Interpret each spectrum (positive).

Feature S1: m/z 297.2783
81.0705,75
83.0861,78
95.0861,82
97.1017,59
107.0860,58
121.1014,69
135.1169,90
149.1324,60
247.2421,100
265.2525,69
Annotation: Assigned ions: 247.2421 C18H31+, 135.1169 C10H15+, 95.0861 C7H11+, 83.0861 C6H11+. C19H37O2+; most likely C19H36O2 as [M+H]+. No structure assigned. Class: Fatty Acyls. Estimated probability 0.84. RT 671 s.

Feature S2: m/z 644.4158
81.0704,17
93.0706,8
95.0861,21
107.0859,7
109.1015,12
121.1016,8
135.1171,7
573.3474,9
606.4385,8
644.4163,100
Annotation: Assigned ions: 121.1016 C9H13+, 109.1015 C8H13+, 95.0861 C7H11+, 81.0704 C6H9+. Ion formula probably C37H58NO8+. Estimated probability 0.58. RT 708 s.

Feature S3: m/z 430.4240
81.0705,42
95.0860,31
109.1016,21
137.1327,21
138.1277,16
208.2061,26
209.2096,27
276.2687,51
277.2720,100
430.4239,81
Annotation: C29H53N2+; most likely C29H52N2 as [M+H]+. No structure assigned. What was isolated is the M+1 isotope of that ion. Estimated probability 0.75. RT 515 s.

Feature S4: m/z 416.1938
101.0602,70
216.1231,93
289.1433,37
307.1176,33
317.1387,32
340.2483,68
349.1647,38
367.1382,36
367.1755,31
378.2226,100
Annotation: By mass alone: 101.0602 C5H9O2+. RT 498 s.

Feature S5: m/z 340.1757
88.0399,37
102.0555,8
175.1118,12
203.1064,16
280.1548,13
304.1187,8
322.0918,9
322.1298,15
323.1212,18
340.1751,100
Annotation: Fragments: 203.1064 C13H15O2+, 88.0399 C3H6NO2+. Ion formula probably C17H26NO6+. Estimated probability 0.75. RT 174 s.

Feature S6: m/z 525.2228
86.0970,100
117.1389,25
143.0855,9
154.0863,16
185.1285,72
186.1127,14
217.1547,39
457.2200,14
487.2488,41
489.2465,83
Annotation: Neutral losses: HCl to 489.2465. By mass alone: 143.0855 C11H11+, 117.1389 C6H17N2+, 86.0970 C5H12N+. RT 573 s.

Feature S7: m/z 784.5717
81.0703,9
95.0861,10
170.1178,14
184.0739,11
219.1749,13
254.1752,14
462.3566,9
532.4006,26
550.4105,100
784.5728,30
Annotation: By mass alone: 95.0861 C7H11+, 81.0703 C6H9+. RT 639 s.

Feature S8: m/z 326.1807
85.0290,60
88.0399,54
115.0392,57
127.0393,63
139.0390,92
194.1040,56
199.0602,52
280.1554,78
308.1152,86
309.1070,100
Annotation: Ion formula probably C13H28NO8+. This ion alone may not settle the call. RT 89 s.

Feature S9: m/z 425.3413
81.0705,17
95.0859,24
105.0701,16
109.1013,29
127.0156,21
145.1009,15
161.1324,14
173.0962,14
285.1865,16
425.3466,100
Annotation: By mass alone: 109.1013 C8H13+, 95.0859 C7H11+, 81.0705 C6H9+. RT 694 s.

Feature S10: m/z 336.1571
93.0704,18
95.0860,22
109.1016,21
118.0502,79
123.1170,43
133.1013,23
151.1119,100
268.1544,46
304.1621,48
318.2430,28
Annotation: By mass alone: 133.1013 C10H13+, 123.1170 C9H15+, 118.0502 C4H8NO3+. RT 500 s.

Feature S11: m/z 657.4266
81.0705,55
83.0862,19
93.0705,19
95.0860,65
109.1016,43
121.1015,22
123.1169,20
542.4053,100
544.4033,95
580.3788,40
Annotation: By mass alone: 109.1016 C8H13+, 95.0860 C7H11+, 81.0705 C6H9+. RT 741 s.

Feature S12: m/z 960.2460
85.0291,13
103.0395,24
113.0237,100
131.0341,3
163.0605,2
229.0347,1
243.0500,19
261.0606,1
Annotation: Assigned ions: 113.0237 C5H5O3+, 103.0395 C4H7O3+. Ion formula probably C36H50NO29+. Estimated probability 0.64. RT 537 s.
Chance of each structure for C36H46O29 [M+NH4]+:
  30% COC(=O)CC(OC(=O)CC(OC(=O)CC(O)C(=O)OC(CC(=O)OC(CC(=O)OC)C(=O)OC)C(=O)OC(CC(=O)OC)C(=O)OC)C(=O)OC(CC(=O)OC)C(=O)OC)C(=O)OC
  70% other

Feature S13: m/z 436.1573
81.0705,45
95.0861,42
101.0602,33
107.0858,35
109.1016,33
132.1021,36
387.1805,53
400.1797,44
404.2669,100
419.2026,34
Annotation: By mass alone: 132.1021 C6H14NO2+, 95.0861 C7H11+, 81.0705 C6H9+. RT 581 s.

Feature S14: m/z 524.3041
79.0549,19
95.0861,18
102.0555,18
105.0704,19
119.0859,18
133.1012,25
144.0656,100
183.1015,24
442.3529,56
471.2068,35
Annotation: By mass alone: 144.0656 C6H10NO3+, 133.1012 C10H13+, 105.0704 C8H9+. RT 638 s.

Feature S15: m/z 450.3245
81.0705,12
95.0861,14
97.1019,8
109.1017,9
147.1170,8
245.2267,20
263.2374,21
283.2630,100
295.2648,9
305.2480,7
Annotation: Fragment formulas: 283.2630 C18H35O2+, 245.2267 C18H29+, 95.0861 C7H11+, 81.0705 C6H9+. Ion formula probably C23H48NO5S+. Estimated probability 0.73. RT 683 s.

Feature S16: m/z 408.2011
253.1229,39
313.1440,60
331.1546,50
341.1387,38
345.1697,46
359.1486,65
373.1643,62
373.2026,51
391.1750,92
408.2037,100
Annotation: Fragments: 391.1750 C21H27O7+, 373.1643 C21H25O6+, 359.1486 C20H23O6+, 313.1440 C19H21O4+. Ion formula probably C21H30NO7+. Estimated probability 0.80. RT 501 s.

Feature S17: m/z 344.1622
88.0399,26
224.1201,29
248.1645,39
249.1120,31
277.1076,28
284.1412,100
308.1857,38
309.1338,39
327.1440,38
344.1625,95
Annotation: Neutral losses: HCl to 308.1857, C2H4O2 to 284.1412. By mass alone: 88.0399 C3H6NO2+. RT 412 s.

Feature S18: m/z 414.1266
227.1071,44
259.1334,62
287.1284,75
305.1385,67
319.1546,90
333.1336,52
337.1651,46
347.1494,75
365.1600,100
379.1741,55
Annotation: Not annotated. RT 493 s.

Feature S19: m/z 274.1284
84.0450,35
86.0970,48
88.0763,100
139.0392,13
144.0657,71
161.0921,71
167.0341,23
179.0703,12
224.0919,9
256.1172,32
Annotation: Peaks explained: 144.0657 C6H10NO3+, 88.0763 C4H10NO+, 86.0970 C5H12N+. Ion formula probably C12H20NO6+. Estimated probability 0.72. RT 142 s.

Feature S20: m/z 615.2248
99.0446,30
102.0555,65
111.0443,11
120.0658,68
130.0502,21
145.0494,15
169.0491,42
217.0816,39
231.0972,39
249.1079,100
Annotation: By mass alone: 120.0658 C4H10NO3+, 102.0555 C4H8NO2+, 99.0446 C5H7O2+. RT 150 s.

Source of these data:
Source given for the study: environmental samples
MS platform: Q Exactive
Preparation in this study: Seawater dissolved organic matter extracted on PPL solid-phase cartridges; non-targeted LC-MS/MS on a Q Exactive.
Extract: PPL solid-phase extraction
Setting: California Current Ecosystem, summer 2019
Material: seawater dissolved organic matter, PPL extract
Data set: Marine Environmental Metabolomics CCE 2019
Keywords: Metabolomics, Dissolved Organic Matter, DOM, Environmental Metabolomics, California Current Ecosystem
